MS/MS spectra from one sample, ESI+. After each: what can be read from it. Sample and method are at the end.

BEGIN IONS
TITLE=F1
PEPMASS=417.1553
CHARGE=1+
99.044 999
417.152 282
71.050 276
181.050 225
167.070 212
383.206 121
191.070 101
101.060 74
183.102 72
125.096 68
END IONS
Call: Likely formula C22H26O9 ([M+H-H2O]+, ion C22H25O8+). A better scan would help confirm this. It comes off at 166 s.
Chance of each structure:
- Ciwujiatone, COc1cc(C(=O)C2COC(c3cc(OC)c(O)c(OC)c3)C2CO)cc(OC)c1O as [M+H-H2O]+: 31%
- COc1cc(C2OCC3C(c4cc(OC)c(O)c(OC)c4)OCC23)cc(C=O)c1O as [M+H]+: 5%
- not listed: 64%
Assigned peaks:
- 71.050: C4H7O+
- 99.044: C5H7O2+
- 101.060: C5H9O2+
- 125.096: C8H13O+
- 167.070: C9H11O3+
- 181.050: C9H9O4+
- 183.102: C10H15O3+
- 191.070: C11H11O3+
- 417.152: C22H25O8+ (precursor)

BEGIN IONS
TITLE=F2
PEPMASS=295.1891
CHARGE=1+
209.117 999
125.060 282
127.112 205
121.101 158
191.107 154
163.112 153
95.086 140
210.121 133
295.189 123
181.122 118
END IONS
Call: Likely formula C17H26O4 ([M+H]+, ion C17H27O4+). It comes off at 166 s.
Assigned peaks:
- 95.086: C7H11+
- 121.101: C9H13+
- 125.060: C7H9O2+
- 127.112: C8H15O+
- 163.112: C11H15O+
- 181.122: C11H17O2+
- 191.107: C12H15O2+
- 209.117: C12H17O3+ loss of C5H10O
- 295.189: C17H27O4+ (precursor)

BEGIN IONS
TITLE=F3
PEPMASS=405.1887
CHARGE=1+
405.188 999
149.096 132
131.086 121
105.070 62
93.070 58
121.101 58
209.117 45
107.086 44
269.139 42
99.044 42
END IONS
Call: Ion formula probably C22H29O7+. A better scan would help confirm this. It comes off at 167 s.
Assigned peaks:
- 93.070: C7H9+
- 99.044: C5H7O2+
- 105.070: C8H9+
- 107.086: C8H11+
- 121.101: C9H13+
- 131.086: C10H11+
- 149.096: C10H13O+
- 209.117: C12H17O3+
- 269.139: C14H21O5+
- 405.188: C22H29O7+ (precursor)

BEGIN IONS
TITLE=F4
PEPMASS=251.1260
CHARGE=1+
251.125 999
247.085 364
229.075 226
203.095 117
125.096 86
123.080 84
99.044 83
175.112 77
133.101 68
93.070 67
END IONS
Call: Likely formula C12H20O4 ([M+Na]+, ion C12H20NaO4+). It comes off at 167 s.
Assigned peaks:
- 93.070: C7H9+
- 99.044: C5H7O2+
- 123.080: C8H11O+
- 125.096: C8H13O+
- 133.101: C10H13+
- 175.112: C12H15O+ loss of H5NaO3
- 251.125: C12H20NaO4+ (precursor)

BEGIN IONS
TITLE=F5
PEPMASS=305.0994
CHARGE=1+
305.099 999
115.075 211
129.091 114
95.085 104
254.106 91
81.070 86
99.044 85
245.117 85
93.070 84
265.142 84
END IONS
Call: Likely formula C14H18O6 ([M+Na]+, ion C14H18NaO6+). It comes off at 167 s.
Assigned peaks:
- 81.070: C6H9+
- 93.070: C7H9+
- 95.085: C7H11+
- 99.044: C5H7O2+
- 115.075: C6H11O2+
- 129.091: C7H13O2+
- 305.099: C14H18NaO6+ (precursor)

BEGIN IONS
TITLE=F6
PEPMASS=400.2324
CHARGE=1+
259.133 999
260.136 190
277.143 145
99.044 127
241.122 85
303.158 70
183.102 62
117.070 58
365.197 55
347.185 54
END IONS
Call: Ion formula probably C20H34NO7+. A better scan would help confirm this. Much of the strong signal is not assigned to this ion. It comes off at 167 s.

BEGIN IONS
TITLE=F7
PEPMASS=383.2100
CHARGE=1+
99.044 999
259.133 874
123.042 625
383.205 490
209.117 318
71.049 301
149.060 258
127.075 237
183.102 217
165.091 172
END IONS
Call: No confident match or formula. It comes off at 168 s.

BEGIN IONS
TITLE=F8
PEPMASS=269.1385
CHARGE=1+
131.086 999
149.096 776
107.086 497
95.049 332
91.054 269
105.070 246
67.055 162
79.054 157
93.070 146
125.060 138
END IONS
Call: Likely formula C14H20O5 ([M+H]+, ion C14H21O5+). It comes off at 168 s.
Assigned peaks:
- 67.055: C5H7+
- 79.054: C6H7+
- 91.054: C7H7+
- 93.070: C7H9+
- 95.049: C6H7O+
- 105.070: C8H9+
- 107.086: C8H11+
- 125.060: C7H9O2+
- 131.086: C10H11+
- 149.096: C10H13O+

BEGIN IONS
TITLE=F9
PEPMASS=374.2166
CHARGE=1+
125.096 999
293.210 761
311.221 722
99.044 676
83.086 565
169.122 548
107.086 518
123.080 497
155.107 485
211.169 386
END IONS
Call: Ion formula probably C18H32NO7+. It comes off at 168 s.
Assigned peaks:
- 83.086: C6H11+
- 99.044: C5H7O2+
- 107.086: C8H11+
- 123.080: C8H11O+
- 125.096: C8H13O+
- 155.107: C9H15O2+
- 169.122: C10H17O2+
- 211.169: C13H23O2+

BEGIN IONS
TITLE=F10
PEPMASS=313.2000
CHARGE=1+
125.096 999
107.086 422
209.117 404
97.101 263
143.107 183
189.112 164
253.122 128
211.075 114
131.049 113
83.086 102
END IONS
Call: Likely formula C17H28O5 ([M+H]+, ion C17H29O5+). It comes off at 168 s.
Assigned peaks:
- 83.086: C6H11+
- 97.101: C7H13+
- 107.086: C8H11+
- 125.096: C8H13O+
- 131.049: C9H7O+
- 143.107: C8H15O2+
- 189.112: C9H17O4+
- 209.117: C12H17O3+

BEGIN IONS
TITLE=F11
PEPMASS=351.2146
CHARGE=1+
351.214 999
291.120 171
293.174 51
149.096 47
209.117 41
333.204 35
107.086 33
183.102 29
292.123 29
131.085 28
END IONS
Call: Ion formula probably C20H31O5+. A better scan would help confirm this. It comes off at 169 s.
Assigned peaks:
- 107.086: C8H11+
- 131.085: C10H11+
- 149.096: C10H13O+
- 183.102: C10H15O3+
- 209.117: C12H17O3+
- 293.174: C17H25O4+ loss of C3H6O
- 333.204: C20H29O4+ loss of H2O
- 351.214: C20H31O5+ (precursor)

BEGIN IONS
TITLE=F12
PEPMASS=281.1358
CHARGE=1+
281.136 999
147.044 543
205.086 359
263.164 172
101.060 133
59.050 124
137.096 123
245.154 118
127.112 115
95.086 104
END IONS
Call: Ion formula probably C13H22NaO5+. This ion alone may not settle the call. It comes off at 169 s.
Assigned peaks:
- 59.050: C3H7O+
- 95.086: C7H11+
- 101.060: C5H9O2+
- 127.112: C8H15O+
- 137.096: C9H13O+
- 147.044: C9H7O2+
- 281.136: C13H22NaO5+ (precursor)

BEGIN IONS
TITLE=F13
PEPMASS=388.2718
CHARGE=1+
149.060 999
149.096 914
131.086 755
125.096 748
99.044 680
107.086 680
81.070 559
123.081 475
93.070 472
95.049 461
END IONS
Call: Small ions: 131.086 C10H11+, 107.086 C8H11+, 93.070 C7H9+, 81.070 C6H9+. It comes off at 170 s.

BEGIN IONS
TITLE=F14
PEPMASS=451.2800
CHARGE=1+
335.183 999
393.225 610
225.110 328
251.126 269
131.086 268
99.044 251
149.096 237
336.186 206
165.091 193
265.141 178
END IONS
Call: Small ions: 131.086 C10H11+. It comes off at 170 s.

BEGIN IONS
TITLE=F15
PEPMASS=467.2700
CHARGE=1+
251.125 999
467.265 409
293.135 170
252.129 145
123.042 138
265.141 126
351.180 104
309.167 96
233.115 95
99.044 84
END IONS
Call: Unassigned. It comes off at 171 s.

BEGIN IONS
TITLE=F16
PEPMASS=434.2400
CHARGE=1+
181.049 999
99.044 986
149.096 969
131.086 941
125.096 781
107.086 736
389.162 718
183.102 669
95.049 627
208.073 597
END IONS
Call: Ion formula probably C20H36NO9+. A better scan would help confirm this. It comes off at 171 s.
Assigned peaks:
- 95.049: C6H7O+
- 99.044: C5H7O2+
- 107.086: C8H11+
- 125.096: C8H13O+
- 131.086: C10H11+
- 149.096: C10H13O+
- 181.049: C9H9O4+
- 183.102: C10H15O3+
- 208.073: C11H12O4+•

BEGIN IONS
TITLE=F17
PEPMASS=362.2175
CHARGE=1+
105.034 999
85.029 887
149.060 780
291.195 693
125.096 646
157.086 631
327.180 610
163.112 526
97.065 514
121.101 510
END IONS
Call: Likely formula C17H28O7 ([M+NH4]+, ion C17H32NO7+). A better scan would help confirm this. It comes off at 172 s.
Chance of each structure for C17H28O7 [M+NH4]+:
- Monic acid A, CC(=CC(=O)O)CC1OCC(CC2OC2C(C)C(C)O)C(O)C1O: 23%
- not listed: 77%
Assigned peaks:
- 85.029: C4H5O2+
- 97.065: C6H9O+
- 105.034: C7H5O+
- 121.101: C9H13+
- 125.096: C8H13O+
- 149.060: C9H9O2+
- 157.086: C8H13O3+
- 163.112: C11H15O+
- 327.180: C17H27O6+ loss of H2O + NH3

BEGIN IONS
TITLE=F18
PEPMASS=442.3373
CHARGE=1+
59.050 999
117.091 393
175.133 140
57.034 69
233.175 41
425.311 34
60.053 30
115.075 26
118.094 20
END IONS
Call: [M+NH4]+ of C21H44O8, probably PPG (7), CC(O)COC(C)COC(C)COC(C)COC(C)COC(C)COC(C)CO. Class: Organooxygen compounds. It comes off at 173 s.
Chance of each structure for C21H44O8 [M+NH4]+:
- PPG (7), CC(O)COC(C)COC(C)COC(C)COC(C)COC(C)COC(C)CO: 86%
- CC(O)COCC(C)OCC(C)OCC(C)OCC(C)OCC(C)OCC(C)O: 3%
- not listed: 11%
Assigned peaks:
- 57.034: C3H5O+
- 59.050: C3H7O+
- 117.091: C6H13O2+
- 175.133: C9H19O3+
- 233.175: C12H25O4+

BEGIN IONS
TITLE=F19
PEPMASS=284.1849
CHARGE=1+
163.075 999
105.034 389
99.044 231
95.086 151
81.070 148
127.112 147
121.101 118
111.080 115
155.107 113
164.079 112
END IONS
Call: Likely formula C15H22O4 ([M+NH4]+, ion C15H26NO4+). It comes off at 175 s.
Assigned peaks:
- 81.070: C6H9+
- 95.086: C7H11+
- 99.044: C5H7O2+
- 105.034: C7H5O+
- 111.080: C7H11O+
- 121.101: C9H13+
- 127.112: C8H15O+
- 155.107: C9H15O2+

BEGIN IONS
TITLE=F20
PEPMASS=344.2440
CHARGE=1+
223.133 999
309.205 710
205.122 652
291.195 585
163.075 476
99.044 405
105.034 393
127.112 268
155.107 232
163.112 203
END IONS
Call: Likely formula C18H30O5 ([M+NH4]+, ion C18H34NO5+). It comes off at 175 s.
Assigned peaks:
- 99.044: C5H7O2+
- 105.034: C7H5O+
- 127.112: C8H15O+
- 155.107: C9H15O2+
- 163.075: C10H11O2+
- 163.112: C11H15O+
- 291.195: C18H27O3+ loss of 2 H2O + NH3
- 309.205: C18H29O4+ loss of H2O + NH3

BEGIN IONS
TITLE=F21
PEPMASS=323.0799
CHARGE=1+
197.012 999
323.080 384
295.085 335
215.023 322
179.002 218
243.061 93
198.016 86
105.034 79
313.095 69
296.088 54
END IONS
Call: Reads as metal adduct ion. It comes off at 176 s.

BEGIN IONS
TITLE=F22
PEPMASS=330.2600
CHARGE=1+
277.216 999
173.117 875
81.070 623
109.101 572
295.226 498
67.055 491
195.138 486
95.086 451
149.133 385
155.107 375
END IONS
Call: Small ions: 109.101 C8H13+, 95.086 C7H11+, 81.070 C6H9+, 67.055 C5H7+. It comes off at 177 s.

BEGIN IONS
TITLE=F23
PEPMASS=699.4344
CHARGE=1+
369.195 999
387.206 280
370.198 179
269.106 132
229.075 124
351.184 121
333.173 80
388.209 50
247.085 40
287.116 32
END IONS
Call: Ion formula probably C37H63O12+. A better scan would help confirm this. Much of the strong signal is not assigned to this ion. It comes off at 178 s.

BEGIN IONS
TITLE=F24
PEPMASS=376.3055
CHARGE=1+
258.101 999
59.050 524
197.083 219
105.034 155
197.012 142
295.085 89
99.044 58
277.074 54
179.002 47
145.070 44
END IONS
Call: Ion formula probably C20H42NO5+. A better scan would help confirm this. It comes off at 179 s.

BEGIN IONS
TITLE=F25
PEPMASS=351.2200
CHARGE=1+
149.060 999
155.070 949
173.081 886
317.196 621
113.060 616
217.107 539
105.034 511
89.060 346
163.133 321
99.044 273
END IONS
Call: Small ions: 163.133 C8H19O3+, 89.060 C4H9O2+. Commonly read as 89.060 (polyethylene glycol unit), though other structures fit. Ranked ion formulas (unconfirmed): C17H35O5S+ 0.17. It comes off at 181 s.

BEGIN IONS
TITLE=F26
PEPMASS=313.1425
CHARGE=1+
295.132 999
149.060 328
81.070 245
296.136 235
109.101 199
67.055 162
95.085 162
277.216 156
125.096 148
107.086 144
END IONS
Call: Ion formula probably C19H21O4+. It comes off at 183 s.
Assigned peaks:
- 67.055: C5H7+
- 81.070: C6H9+
- 95.085: C7H11+
- 107.086: C8H11+
- 109.101: C8H13+
- 125.096: C8H13O+
- 149.060: C9H9O2+
- 295.132: C19H19O3+ loss of H2O

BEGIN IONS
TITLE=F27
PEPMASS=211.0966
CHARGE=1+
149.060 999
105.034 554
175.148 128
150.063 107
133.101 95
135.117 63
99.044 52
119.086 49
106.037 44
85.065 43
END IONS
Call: Tentatively 2-(2-Hydroxyethoxy)ethyl benzoate, O=C(OCCOCCO)c1ccccc1 or a related isomer (C11H14O4, [M+H]+). It comes off at 183 s.
Chance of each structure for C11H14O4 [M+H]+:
- 2-(2-Hydroxyethoxy)ethyl benzoate, O=C(OCCOCCO)c1ccccc1: 42%
- not listed: 58%
Assigned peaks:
- 85.065: C5H9O+
- 99.044: C5H7O2+
- 105.034: C7H5O+
- 119.086: C9H11+ loss of C2H4O4
- 133.101: C10H13+ loss of CH2O4
- 149.060: C9H9O2+ loss of C2H6O2

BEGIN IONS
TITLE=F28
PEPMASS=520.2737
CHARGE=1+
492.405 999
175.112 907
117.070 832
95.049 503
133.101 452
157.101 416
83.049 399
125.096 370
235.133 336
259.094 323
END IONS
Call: Small ions: 157.101 C12H13+, 133.101 C10H13+, 117.070 C9H9+. It comes off at 183 s.

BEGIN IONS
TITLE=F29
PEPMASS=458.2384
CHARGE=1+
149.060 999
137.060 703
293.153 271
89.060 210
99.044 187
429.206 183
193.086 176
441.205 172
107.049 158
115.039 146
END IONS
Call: Likely formula C22H32O9 ([M+NH4]+, ion C22H36NO9+). It comes off at 184 s.
Assigned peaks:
- 89.060: C4H9O2+
- 99.044: C5H7O2+
- 107.049: C7H7O+
- 115.039: C5H7O3+
- 137.060: C8H9O2+
- 149.060: C9H9O2+
- 193.086: C11H13O3+
- 293.153: C20H21O2+

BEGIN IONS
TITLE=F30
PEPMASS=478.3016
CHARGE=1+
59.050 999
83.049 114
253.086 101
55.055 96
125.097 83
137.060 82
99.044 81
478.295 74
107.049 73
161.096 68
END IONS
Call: Likely formula C23H40O9 ([M+NH4]+, ion C23H44NO9+). It comes off at 184 s.
Assigned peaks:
- 55.055: C4H7+
- 59.050: C3H7O+
- 83.049: C5H7O+
- 99.044: C5H7O2+
- 107.049: C7H7O+
- 125.097: C8H13O+
- 137.060: C8H9O2+
- 161.096: C11H13O+
- 253.086: C16H13O3+

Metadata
Source: Homo sapiens
Instrument: Q Exactive
Study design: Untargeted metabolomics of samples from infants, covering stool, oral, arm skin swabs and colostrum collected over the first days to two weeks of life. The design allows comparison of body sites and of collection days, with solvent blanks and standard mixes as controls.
This injection: method: C18 reverse phase, positive ESI, Q Exactive; time: day 3; extract: ethanol-water (9:1); material: arm skin swab
Keywords: SEED, untargeted metabolomics, fecal
